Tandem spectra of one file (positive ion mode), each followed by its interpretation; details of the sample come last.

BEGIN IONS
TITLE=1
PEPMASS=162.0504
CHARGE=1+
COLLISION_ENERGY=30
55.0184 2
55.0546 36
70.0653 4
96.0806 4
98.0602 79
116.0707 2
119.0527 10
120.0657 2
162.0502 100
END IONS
Formula: undetermined. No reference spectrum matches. tR 7.6 min.

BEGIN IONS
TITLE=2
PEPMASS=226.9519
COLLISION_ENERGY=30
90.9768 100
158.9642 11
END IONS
Likely inorganic or metal-containing ion. tR 7.6 min.

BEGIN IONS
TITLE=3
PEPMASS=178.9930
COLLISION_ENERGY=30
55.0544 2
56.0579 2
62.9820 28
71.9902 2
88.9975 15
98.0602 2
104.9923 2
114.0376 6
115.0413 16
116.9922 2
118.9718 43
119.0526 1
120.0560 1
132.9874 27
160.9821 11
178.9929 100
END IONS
Losses from the precursor: H2O to 160.9821, CH2O2 to 132.9874, C2H4O2 to 118.9718. Formula: undetermined. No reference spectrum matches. tR 7.6 min.

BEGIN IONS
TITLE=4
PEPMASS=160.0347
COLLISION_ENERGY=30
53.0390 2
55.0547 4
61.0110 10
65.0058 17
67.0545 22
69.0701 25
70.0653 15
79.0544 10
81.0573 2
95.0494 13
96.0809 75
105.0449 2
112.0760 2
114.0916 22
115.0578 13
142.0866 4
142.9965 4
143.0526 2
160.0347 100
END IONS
Formula: undetermined. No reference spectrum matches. The spectrum may be mixed. tR 7.6 min.

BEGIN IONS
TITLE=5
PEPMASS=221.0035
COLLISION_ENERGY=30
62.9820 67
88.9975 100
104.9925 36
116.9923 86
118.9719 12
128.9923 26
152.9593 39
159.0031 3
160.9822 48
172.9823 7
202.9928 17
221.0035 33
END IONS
Losses from the precursor: H2O to 202.9928, C2H4O2 to 160.9822. Formula: undetermined. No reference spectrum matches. tR 7.6 min.

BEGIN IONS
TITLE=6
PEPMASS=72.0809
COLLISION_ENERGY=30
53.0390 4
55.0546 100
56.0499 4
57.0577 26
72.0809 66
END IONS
Composition C4H10N+; not identified further. tR 7.6 min.
Peaks:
  72.0809 = C4H10N+ precursor
  56.0499 = C3H6N+
  55.0546 = C4H7+

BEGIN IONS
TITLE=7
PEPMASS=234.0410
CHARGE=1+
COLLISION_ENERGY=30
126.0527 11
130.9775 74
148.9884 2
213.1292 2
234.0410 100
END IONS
Ion formula probably C6H13NNaO5S+. tR 7.6 min.
Peaks:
  234.0410 = C6H13NNaO5S+ precursor
  130.9775 = C2H4NaO3S+
  126.0527 = C4H9NNaO2+
Structure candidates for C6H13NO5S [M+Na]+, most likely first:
  C[N+](C)(CCS(=O)(=O)O)CC(=O)[O-] (in silico) 0.15
  something else 0.85

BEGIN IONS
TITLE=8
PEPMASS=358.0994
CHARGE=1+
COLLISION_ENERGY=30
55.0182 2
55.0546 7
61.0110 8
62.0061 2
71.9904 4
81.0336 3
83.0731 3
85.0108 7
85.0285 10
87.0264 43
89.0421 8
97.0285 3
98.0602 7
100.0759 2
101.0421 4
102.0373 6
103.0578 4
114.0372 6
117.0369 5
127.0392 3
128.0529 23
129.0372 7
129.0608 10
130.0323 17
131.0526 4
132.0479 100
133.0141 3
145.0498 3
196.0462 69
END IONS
Tentatively CS(=O)CCCCC(=NO)SC1OC(CO)C(O)C(O)C1O or a related isomer (C12H23NO7S2, [M+H]+). Class: Organooxygen compounds. tR 7.6 min.
Peaks:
  196.0462 = C6H14NO2S2+
  132.0479 = C5H10NOS+
  130.0323 = C5H8NOS+
  129.0372 = C6H9OS+
  128.0529 = C6H10NS+
  117.0369 = C5H9OS+
  114.0372 = C5H8NS+
  102.0373 = C4H8NS+
  101.0421 = C5H9S+
  98.0602 = C5H8NO+
  89.0421 = C4H9S+
  87.0264 = C4H7S+
  85.0285 = C4H5O2+
  85.0108 = C4H5S+
  71.9904 = C2H2NS+
  61.0110 = C2H5S+
  55.0546 = C4H7+
Structure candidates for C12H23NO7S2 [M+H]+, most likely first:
  CS(=O)CCCCC(=NO)SC1OC(CO)C(O)C(O)C1O 0.40
  something else 0.60

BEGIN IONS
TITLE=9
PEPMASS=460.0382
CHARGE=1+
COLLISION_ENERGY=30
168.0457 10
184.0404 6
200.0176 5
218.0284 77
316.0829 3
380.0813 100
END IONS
[M+Na]+ of C12H23NO10S3, probably Glucoraphanin, C[S+]([O-])CCCCC(=NOS(=O)(=O)O)SC1OC(CO)C(O)C(O)C1O. Class: Organooxygen compounds. tR 7.6 min.
Peaks:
  380.0813 = C12H23NNaO7S2+
  168.0457 = C6H11NNaOS+
Structure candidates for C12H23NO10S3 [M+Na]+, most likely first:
  Glucoraphanin, C[S+]([O-])CCCCC(=NOS(=O)(=O)O)SC1OC(CO)C(O)C(O)C1O 0.82
  something else 0.18

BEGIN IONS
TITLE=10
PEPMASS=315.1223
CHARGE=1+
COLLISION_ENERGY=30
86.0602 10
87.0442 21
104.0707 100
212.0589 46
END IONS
Low-mass fragments fit 104.0707 C4H10NO2+, 87.0442 C4H7O2+, 86.0602 C4H8NO+. Tentative formulas, best first: C10H23N2O7S+, score 0.15; C12H20N4O4P+, score 0.11. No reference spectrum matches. tR 7.6 min.

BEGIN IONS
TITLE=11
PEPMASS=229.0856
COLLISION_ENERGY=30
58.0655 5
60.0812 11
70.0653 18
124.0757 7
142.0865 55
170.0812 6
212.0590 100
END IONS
Losses from the precursor: NH3 to 212.0590. Low-mass fragments fit 124.0757 C7H10NO+, 70.0653 C4H8N+, 60.0812 C3H10N+, 58.0655 C3H8N+. Possible markers: 70.0653 (proline immonium). Tentative formulas, best first: C8H14N4O2P+, score 0.10. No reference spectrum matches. tR 7.6 min.

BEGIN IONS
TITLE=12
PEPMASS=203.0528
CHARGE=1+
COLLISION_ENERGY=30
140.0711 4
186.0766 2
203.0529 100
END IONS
Ion formula probably C6H12NaO6+. This scan alone may not settle the call. tR 7.7 min.

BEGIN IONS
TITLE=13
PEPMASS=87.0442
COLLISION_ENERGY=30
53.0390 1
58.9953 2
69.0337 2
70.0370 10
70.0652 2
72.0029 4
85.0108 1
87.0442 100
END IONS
Losses from the precursor: H2O to 69.0337. Low-mass fragments fit 69.0337 C4H5O+, 53.0390 C4H5+. Formula: undetermined. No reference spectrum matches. tR 7.7 min.

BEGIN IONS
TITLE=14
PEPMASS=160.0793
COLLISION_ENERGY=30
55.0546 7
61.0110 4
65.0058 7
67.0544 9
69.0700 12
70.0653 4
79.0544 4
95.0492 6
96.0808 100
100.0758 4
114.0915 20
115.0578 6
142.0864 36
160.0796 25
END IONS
Ion C7H14NOS+, likely [M+H]+ of C7H13NOS; structure open. The spectrum may be mixed. tR 7.7 min.
Peaks:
  160.0796 = C7H14NOS+ precursor
  115.0578 = C6H11S+
  114.0915 = C6H12NO+
  96.0808 = C6H10N+
  95.0492 = C6H7O+
  69.0700 = C5H9+
  67.0544 = C5H7+
  65.0058 = CH5OS+
  61.0110 = C2H5S+
  55.0546 = C4H7+
Structure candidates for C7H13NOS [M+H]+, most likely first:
  6-methylsulfinylhexanenitrile, C[S+]([O-])CCCCCC#N 0.40
  6-(methylthio)hexanenitrile oxide, CSCCCCCC#[N+][O-] 0.09
  something else 0.51

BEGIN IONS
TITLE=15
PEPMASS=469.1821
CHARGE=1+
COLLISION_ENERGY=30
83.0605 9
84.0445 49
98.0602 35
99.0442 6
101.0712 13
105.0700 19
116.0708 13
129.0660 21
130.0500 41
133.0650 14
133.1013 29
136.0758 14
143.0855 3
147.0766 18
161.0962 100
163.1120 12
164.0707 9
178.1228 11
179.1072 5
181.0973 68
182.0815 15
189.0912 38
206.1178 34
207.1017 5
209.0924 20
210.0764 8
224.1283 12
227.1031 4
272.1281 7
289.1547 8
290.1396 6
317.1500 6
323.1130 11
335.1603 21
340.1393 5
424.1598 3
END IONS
Ion C21H29N2O10+, likely [M+H]+ of C21H28N2O10; structure open. tR 7.7 min.
Peaks:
  340.1393 = C16H22NO7+
  335.1603 = C17H23N2O5+
  323.1130 = C16H19O7+
  317.1500 = C17H21N2O4+
  290.1396 = C16H20NO4+
  289.1547 = C16H21N2O3+
  272.1281 = C16H18NO3+
  224.1283 = C12H18NO3+
  210.0764 = C10H12NO4+
  209.0924 = C10H13N2O3+
  207.1017 = C12H15O3+
  206.1178 = C12H16NO2+
  189.0912 = C12H13O2+
  182.0815 = C9H12NO3+
  181.0973 = C9H13N2O2+
  179.1072 = C11H15O2+
  178.1228 = C11H16NO+
  164.0707 = C9H10NO2+
  163.1120 = C11H15O+
  161.0962 = C11H13O+
  147.0766 = C5H11N2O3+
  136.0758 = C8H10NO+
  133.1013 = C10H13+
  133.0650 = C9H9O+
  130.0500 = C5H8NO3+
  129.0660 = C5H9N2O2+
  116.0708 = C5H10NO2+
  105.0700 = C8H9+
  101.0712 = C4H9N2O+
  99.0442 = C5H7O2+
  98.0602 = C5H8NO+
  84.0445 = C4H6NO+
  83.0605 = C4H7N2+

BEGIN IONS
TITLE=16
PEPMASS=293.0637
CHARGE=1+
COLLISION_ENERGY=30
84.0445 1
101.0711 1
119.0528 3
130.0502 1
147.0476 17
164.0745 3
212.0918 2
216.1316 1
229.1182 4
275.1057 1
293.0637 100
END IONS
Composition C9H18KO8+; not identified further. This ion alone may not settle the call. tR 7.7 min.

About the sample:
Species: Arabidopsis thaliana
Acquired on: Thermo Q Exactive HF hybrid Orbitrap
Method: HILIC amide, positive mode
Material: plant tissue
Project: Arabidopsis Nit1 knockout metabolomics
